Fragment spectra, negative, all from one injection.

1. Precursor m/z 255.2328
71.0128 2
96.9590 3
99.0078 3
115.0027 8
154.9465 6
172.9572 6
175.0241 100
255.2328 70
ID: Best ion formula, uncertain: C16H31O2-. This spectrum alone may not be enough to confirm it. The spectrum may be mixed. Observed at 3.0 min. Collision energy 30.

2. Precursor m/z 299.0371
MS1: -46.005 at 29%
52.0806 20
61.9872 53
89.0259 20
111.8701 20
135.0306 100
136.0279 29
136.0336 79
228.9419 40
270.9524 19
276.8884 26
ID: Ranked ion formulas (unconfirmed): C8H15N2O6S2-, score 0.08. Observed at 3.2 min. Collision energy 30.

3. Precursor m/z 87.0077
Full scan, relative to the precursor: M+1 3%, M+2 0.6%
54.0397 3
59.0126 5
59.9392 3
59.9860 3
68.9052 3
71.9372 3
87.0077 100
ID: Reads as inorganic or metal-containing ion. Observed at 3.4 min. Collision energy 30.

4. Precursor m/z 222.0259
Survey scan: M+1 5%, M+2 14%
92.9828 100 C2H5S2-
ID: Tentatively 2-acetamido-3-(methylsulfanylmethylsulfanyl)propanoic acid, CSCSCC(NC(C)=O)C(=O)O or a related isomer (C7H13NO3S2, [M-H]-). Class: Carboxylic acids and derivatives. Observed at 3.6 min. Collision energy 30.
Chance of each structure for C7H13NO3S2 [M-H]-: 2-acetamido-3-(methylsulfanylmethylsulfanyl)propanoic acid, CSCSCC(NC(C)=O)C(=O)O, p=0.28; none of these, p=0.72

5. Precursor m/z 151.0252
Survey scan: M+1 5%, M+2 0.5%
61.9873 1
108.0193 13 C4H2N3O-
151.0253 100 C5H3N4O2- precursor
ID: Ion C5H3N4O2-, likely [M-H]- of C5H4N4O2; structure open. Observed at 3.6 min. Collision energy 30.
Chance of each structure for C5H4N4O2 [M-H]-: Oxypurinol, O=c1nc2[nH][nH]cc-2c(=O)[nH]1, p=0.17; none of these, p=0.83

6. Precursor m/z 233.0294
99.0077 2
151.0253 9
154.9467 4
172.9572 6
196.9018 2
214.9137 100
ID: Reads as inorganic or metal-containing ion. The spectrum may be mixed. Observed at 4.1 min. Collision energy 30.

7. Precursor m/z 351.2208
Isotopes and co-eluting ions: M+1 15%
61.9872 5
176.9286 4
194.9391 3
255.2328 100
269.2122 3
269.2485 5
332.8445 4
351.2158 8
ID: Ranked ion formulas (unconfirmed): C17H35O5S-, score 0.37. Observed at 6.3 min. Collision energy 30.

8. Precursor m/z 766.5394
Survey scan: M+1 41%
59.0127 3
78.9580 4 O3P-
168.0423 8 C4H11NO4P-
205.1956 3
224.0689 6 C7H15NO5P-
255.2328 70 C16H31O2-
259.2429 12 C19H31-
279.2326 6 C18H31O2-
303.2328 100 C20H31O2-
480.3096 4
ID: Tentatively CCC=CCC=CCC=CCC=CCCCCCCC(=O)OCC(COP(=O)(O)OCCN(C)C)OC(=O)CCCCCCCCCCCCCCC or a related isomer (C43H78NO8P, [M-H]-). Class: Glycerophospholipids. Observed at 7.4 min. Collision energy 30.
Chance of each structure for C43H78NO8P [M-H]-: CCCCCC=CCC=CCC=CCC=CCCCC(=O)OC(COC(=O)CCCCCCCCCCCCCCC)COP(=O)(O)OCCN(C)C, p=0.17; CCC=CCC=CCC=CCC=CCCCCCCC(=O)OCC(COP(=O)(O)OCCN(C)C)OC(=O)CCCCCCCCCCCCCCC, p=0.06; none of these, p=0.77

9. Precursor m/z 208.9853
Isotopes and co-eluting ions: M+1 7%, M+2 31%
61.9872 2
99.0077 11 C4H3O3-
111.0077 2
112.9870 20 C4HO4- (*C1OC(=O)C(=O)C1=O)
121.0285 8
124.0063 3
124.9904 17
142.9977 100 C5H3O5- (*C(O)C1OC(=O)C(=O)C1=O)
173.0084 37 C6H5O6-
208.9855 2 C6H6ClO6- precursor
ID: Likely Dehydroascorbic acid, O=C1OC(C(O)CO)C(=O)C1=O (C6H6O6, [M+Cl]-). Observed at 7.5 min. Collision energy 30.
Chance of each structure for C6H6O6 [M+Cl]-: Dehydroascorbic acid, O=C1OC(C(O)CO)C(=O)C1=O, p=0.80; none of these, p=0.20

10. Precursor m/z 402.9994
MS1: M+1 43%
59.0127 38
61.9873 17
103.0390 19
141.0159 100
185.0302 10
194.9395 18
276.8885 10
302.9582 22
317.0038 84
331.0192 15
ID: No confident match or formula. Observed at 7.6 min. Collision energy 30.

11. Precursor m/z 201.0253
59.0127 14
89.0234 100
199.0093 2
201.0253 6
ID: Ranked ion formulas (unconfirmed): C5H13O4S2-, score 0.30. The spectrum may be mixed. Observed at 7.9 min. Collision energy 30.

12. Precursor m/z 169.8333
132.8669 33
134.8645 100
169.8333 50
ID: Reads as inorganic or metal-containing ion. This scan alone may not settle the call. Observed at 8.0 min. Collision energy 30.

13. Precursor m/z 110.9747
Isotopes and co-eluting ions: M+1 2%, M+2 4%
55.0178 5
80.9641 100 HO3S-
83.0128 13
110.9748 3 CH3O4S- precursor
ID: Best ion formula, uncertain: CH3O4S-. Observed at 8.2 min. Collision energy 30.

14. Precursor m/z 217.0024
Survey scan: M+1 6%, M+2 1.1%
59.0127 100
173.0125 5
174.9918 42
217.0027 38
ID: Ranked ion formulas (unconfirmed): C4H11O6P2-, score 0.18. Mass differences fit C2H2O to 174.9918. Observed at 9.0 min. Collision energy 30.

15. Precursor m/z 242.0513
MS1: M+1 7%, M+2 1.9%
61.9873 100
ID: Best ion formula, uncertain: C6H12NO9-. This scan alone may not settle the call. Observed at 9.2 min. Collision energy 30.

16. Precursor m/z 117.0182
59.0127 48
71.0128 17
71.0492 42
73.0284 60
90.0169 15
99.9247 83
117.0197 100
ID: Mass differences fit CO2 to 73.0284. The spectrum may be mixed. Observed at 9.2 min. Collision energy 30.

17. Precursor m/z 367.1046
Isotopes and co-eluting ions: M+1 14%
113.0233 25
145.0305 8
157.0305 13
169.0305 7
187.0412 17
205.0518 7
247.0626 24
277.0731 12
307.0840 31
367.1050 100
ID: Mass differences fit C6H10O5 to 205.0518, C6H12O6 to 187.0412. Observed at 9.3 min. Collision energy 30.

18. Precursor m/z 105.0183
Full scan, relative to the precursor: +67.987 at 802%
59.0126 17 C2H3O2-
72.9920 26 C2HO3-
75.0076 14 C2H3O3-
105.0183 100 C3H5O4- precursor
ID: Best ion formula, uncertain: C3H5O4-. Observed at 9.4 min. Collision energy 30.

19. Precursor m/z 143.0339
53.0022 31 C3HO-
59.0126 19 C2H3O2-
71.0127 100 C3H3O2-
87.0077 13 C3H3O3-
96.9920 15 C4HO3-
112.9870 34 C4HO4-
115.0027 12 C4H3O4-
124.9870 100
140.9821 35
143.0347 39 C6H7O4- precursor
ID: Best ion formula, uncertain: C6H7O4-. The spectrum may be mixed. Observed at 9.5 min. Collision energy 30.

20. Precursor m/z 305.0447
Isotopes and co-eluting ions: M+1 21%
59.0127 14 C2H3O2-
128.0343 57 C5H6NO3-
141.0158 15
143.0453 100 C5H7N2O3-
160.0065 29 C5H6NO3S-
179.0454 26 C8H7N2O3-
210.0875 26
226.0545 25
254.0495 20
254.0781 21
ID: Best ion formula, uncertain: C10H13N2O7S-. This spectrum alone may not be enough to confirm it. Observed at 9.7 min. Collision energy 30.
Chance of each structure for C10H14N2O7S [M-H]-: N-(4-oxoglutaryl)-cysteinylglycine, O=C(O)CNC(=O)C(CS)NC(=O)CCC(=O)C(=O)O, p=0.24; none of these, p=0.76

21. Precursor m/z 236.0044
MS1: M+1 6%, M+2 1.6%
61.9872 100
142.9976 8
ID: Ranked ion formulas (unconfirmed): C6H6NO9-, score 0.90; C7H10NO4S2-, score 0.10. Observed at 9.8 min. Collision energy 30.

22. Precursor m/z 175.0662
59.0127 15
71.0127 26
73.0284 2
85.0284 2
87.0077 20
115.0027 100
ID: Not annotated. The spectrum may be mixed. Observed at 9.8 min. Collision energy 30.

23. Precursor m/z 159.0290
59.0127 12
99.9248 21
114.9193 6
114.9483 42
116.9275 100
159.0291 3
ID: Best ion formula, uncertain: C6H7O5-. This scan alone may not settle the call. Much of the strong signal is not assigned to this ion. The spectrum may be mixed. Observed at 10.2 min. Collision energy 30.

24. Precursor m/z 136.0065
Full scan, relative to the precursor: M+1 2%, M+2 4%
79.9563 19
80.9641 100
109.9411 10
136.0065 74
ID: Reads as inorganic or metal-containing ion. Observed at 10.3 min. Collision energy 30.

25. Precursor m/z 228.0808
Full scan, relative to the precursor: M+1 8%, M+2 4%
98.0060 97 C4H4NS-
125.0169 100 C5H5N2S-
ID: Likely Ergothioneine, C[N+](C)(C)C(Cc1cnc([S-])[nH]1)C(=O)O (C9H15N3O2S, [M-H]-). Observed at 10.6 min. Collision energy 30.
Chance of each structure for C9H15N3O2S [M-H]-: Ergothioneine, C[N+](C)(C)C(Cc1cnc([S-])[nH]1)C(=O)O, p=0.83; none of these, p=0.17

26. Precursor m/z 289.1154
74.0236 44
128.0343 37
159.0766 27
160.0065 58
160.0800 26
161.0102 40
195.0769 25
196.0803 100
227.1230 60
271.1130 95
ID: Unknown. The spectrum may be mixed. Observed at 10.7 min. Collision energy 30.

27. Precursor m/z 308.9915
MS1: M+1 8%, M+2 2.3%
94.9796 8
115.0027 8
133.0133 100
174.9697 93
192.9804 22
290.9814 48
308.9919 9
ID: Ranked ion formulas (unconfirmed): C9H9O10S-, score 0.89. The first would be C9H10O10S as [M-H]-. Assuming C9H9O10S-: fragment formulas: 290.9814 C9H7O9S-, 192.9804 C5H5O6S-, 174.9697 C5H3O5S-, 133.0133 C4H5O5-, 115.0027 C4H3O4-, 94.9796 CH3O3S-. Observed at 10.8 min. Collision energy 30.

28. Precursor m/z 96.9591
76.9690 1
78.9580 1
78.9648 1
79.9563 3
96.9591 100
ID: Reads as inorganic or metal-containing ion. Observed at 11.0 min. Collision energy 30.

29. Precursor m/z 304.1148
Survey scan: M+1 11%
74.0237 10 C2H4NO2-
128.0344 12 C5H6NO3-
131.0453 11 C4H7N2O3-
141.0661 16 C6H9N2O2-
167.0455 43 C7H7N2O3-
185.0561 13 C7H9N2O4-
198.0879 30 C8H12N3O3-
242.0781 100
260.0887 17
304.1150 13 C11H18N3O7- precursor
ID: Composition C11H18N3O7-; not identified further. Observed at 11.1 min. Collision energy 30.

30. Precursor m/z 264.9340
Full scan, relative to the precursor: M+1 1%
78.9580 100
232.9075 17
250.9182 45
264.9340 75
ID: Reads as inorganic or metal-containing ion. Observed at 11.2 min. Collision energy 30.

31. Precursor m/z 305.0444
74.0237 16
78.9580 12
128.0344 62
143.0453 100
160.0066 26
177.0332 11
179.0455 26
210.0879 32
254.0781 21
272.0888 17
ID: No confident match or formula. The spectrum may be mixed. Observed at 11.4 min. Collision energy 30.

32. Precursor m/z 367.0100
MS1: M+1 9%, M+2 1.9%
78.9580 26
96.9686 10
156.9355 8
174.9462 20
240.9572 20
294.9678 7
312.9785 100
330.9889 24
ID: Reads as inorganic or metal-containing ion. Observed at 11.6 min. Collision energy 30.

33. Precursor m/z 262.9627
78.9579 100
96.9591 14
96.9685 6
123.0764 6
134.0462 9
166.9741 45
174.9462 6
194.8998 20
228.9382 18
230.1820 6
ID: Reads as inorganic or metal-containing ion. Observed at 11.6 min. Collision energy 30.

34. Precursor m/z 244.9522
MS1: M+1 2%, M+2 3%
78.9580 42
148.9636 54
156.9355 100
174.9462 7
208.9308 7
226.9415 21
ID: Reads as inorganic or metal-containing ion. Observed at 11.6 min. Collision energy 30.

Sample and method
Organism: Mus musculus
Mass spectrometer: Thermo Q Exactive HF-X Orbitrap
Run details: material: Liver; genotype: wild type; treatment: fed (control); method: HILIC negative mode; extract: acetonitrile/methanol/water 4/4/2; chromatography: HILIC; Merck ZIC-HILIC (2.1x100 mm, 3.5 μm)
Data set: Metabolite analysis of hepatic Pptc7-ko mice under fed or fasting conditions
